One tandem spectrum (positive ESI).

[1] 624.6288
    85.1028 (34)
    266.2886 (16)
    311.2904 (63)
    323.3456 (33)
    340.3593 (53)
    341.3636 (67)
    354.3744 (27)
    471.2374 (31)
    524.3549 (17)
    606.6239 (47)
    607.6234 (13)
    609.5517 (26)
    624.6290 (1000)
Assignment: Probably Cer 40:0;O2, C40H81NO3, as [M+H]+. It comes off at 11.4 min.

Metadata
Species: Tunicata
Mass spectrometer: 6545 Q-TOF LC/MS
Preparation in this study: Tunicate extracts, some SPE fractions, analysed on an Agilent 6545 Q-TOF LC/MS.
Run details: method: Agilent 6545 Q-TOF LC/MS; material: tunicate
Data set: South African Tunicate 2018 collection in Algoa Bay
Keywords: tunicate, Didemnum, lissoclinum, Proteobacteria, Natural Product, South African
